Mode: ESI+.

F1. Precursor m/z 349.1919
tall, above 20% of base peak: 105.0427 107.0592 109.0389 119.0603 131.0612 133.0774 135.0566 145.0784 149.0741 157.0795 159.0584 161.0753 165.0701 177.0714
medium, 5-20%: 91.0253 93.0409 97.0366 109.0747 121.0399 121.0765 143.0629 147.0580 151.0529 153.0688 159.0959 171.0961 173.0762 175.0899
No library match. No confident formula. Fragments with one fitting formula: 119.0603 C7H7N2+. Retention time: 55 s.

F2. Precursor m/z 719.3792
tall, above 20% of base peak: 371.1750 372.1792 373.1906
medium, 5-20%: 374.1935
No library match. Formula candidates: C34H59N2O12S+ 0.21. Retention time: 55 s.

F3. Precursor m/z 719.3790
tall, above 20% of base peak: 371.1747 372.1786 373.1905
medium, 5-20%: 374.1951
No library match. Formula candidates: C34H59N2O12S+ 0.24. Retention time: 57 s.

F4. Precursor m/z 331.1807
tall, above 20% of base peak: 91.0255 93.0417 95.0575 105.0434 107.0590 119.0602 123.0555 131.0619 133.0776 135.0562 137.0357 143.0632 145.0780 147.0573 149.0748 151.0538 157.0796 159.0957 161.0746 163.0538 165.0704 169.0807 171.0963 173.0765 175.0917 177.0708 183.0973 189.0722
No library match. No confident formula. Fragments with one fitting formula: 165.0704 C13H9+, 123.0555 C6H7N2O+, 119.0602 C7H7N2+. Retention time: 58 s.

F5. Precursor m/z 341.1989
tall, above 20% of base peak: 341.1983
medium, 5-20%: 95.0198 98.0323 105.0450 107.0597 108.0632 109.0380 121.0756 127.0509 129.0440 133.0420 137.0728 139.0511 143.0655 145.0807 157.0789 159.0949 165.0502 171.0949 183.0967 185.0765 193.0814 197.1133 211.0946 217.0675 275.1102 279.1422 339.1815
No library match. No confident formula. Fragments with one fitting formula: 105.0450 C6H5N2+. Retention time: 59 s.

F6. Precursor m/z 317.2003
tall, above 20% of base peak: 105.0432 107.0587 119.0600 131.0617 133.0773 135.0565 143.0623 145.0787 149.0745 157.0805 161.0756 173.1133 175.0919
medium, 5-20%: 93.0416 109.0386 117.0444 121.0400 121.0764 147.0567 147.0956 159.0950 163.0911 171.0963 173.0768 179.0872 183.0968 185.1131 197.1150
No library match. No confident formula. Fragments with one fitting formula: 119.0600 C7H7N2+, 117.0444 C7H5N2+. Retention time: 61 s.

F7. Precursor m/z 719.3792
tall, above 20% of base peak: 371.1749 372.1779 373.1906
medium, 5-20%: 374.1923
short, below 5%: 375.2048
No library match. Formula candidates: C34H59N2O12S+ 0.30. Retention time: 62 s.

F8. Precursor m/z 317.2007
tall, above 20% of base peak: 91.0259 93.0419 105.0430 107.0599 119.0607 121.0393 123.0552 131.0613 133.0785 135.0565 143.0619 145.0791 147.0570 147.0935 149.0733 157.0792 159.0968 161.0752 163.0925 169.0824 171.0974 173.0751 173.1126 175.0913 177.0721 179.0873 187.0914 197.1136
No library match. No confident formula. Fragments with one fitting formula: 119.0607 C7H7N2+, 107.0599 C6H7N2+. Retention time: 63 s.

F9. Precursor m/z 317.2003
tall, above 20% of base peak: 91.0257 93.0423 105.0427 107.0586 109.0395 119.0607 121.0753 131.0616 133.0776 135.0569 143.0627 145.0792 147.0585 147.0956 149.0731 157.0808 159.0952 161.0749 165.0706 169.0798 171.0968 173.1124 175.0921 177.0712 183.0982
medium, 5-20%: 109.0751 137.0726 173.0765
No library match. No confident formula. Fragments with one fitting formula: 119.0607 C7H7N2+, 109.0395 C5H5N2O+. Retention time: 66 s.

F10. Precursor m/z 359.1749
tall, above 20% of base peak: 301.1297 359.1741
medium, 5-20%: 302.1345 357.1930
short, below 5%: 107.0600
Reads as metal adduct ion. Confidence 0.56. Retention time: 66 s.

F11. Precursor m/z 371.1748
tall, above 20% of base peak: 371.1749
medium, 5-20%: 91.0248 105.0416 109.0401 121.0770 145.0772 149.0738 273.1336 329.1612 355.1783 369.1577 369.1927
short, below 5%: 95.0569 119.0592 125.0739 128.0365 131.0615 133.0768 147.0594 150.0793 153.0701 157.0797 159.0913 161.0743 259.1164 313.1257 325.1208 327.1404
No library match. No confident formula. Fragments with one fitting formula: 159.0913 C10H11N2+, 109.0401 C5H5N2O+. Commonly read as 159.0913 (tryptophan immonium), though other structures fit. Retention time: 68 s.

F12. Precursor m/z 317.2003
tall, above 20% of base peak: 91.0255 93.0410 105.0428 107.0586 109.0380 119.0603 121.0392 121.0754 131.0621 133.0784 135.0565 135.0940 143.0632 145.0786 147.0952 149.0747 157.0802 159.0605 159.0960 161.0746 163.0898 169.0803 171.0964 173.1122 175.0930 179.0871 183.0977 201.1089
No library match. No confident formula. Fragments with one fitting formula: 119.0603 C7H7N2+. Retention time: 68 s.

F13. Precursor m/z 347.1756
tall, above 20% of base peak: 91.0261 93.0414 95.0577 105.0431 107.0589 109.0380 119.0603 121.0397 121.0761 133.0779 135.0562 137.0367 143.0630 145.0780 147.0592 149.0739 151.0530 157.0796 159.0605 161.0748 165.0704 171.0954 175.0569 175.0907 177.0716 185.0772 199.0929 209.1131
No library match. No confident formula. Fragments with one fitting formula: 165.0704 C13H9+, 119.0603 C7H7N2+. Retention time: 69 s.

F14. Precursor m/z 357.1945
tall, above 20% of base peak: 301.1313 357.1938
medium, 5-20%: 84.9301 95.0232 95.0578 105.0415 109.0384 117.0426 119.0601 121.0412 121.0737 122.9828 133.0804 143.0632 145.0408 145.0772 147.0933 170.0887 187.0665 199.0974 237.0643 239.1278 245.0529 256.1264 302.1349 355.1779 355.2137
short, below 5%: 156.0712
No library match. Formula candidates: C17H30N2O4P+ 0.21. Losses from the precursor: C4H8 to 301.1313. Fragments with one fitting formula: 119.0601 C7H7N2+. Retention time: 70 s.

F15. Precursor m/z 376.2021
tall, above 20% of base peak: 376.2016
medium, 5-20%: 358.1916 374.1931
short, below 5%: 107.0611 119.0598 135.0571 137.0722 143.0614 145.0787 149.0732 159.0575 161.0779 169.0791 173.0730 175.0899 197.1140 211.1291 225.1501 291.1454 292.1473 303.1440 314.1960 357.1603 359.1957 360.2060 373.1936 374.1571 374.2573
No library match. No confident formula. Losses from the precursor: H2O to 358.1916. Fragments with one fitting formula: 119.0598 C7H7N2+. Retention time: 71 s.

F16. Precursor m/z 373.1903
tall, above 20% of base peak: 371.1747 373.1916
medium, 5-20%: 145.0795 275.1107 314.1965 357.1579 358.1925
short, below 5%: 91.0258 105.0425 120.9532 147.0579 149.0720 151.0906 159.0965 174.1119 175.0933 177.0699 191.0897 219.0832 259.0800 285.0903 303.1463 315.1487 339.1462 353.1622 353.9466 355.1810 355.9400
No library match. No confident formula. Retention time: 71 s.

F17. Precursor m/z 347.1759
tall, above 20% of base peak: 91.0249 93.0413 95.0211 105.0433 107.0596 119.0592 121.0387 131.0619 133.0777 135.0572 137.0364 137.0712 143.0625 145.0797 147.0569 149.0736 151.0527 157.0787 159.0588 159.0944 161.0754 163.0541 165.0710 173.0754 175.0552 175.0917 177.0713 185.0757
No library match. No confident formula. Fragments with one fitting formula: 137.0712 C7H9N2O+. Retention time: 71 s.

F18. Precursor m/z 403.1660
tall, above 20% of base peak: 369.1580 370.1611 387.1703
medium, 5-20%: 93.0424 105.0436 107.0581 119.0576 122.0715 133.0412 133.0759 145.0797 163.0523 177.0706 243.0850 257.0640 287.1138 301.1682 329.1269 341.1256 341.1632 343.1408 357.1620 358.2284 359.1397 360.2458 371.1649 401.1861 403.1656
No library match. Formula candidates: C21H24FN2O5+ 0.83. Top candidate: [M+H]+ of C21H23FN2O5. Under C21H24FN2O5+: peaks explained: 359.1397 C19H20FN2O4+, 357.1620 C20H22FN2O3+, 163.0523 C5H8FN2O3+, 133.0412 C4H6FN2O2+. Retention time: 72 s.

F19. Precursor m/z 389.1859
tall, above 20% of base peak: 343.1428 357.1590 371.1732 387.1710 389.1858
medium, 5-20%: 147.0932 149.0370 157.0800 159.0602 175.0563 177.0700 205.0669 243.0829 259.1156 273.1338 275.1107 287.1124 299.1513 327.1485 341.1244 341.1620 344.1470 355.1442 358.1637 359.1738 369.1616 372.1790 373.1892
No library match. No confident formula. Losses from the precursor: CH2O to 359.1738, CH4O to 357.1590, C2H6O to 343.1428. Retention time: 74 s.

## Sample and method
Organism or sample type: Sarcophyton glaucum
MS platform: maXis
Sample: extract: dichloromethane-methanol (1:1); material: soft coral tissue, dried; genotype: clade D; latitude and longitude as deposited: 7.21 N, 134.38 E; method: C18 reverse phase, ESI positive, maXis
Dataset: Sarcophyton coral samples from Palau
Keywords: coral
Accession: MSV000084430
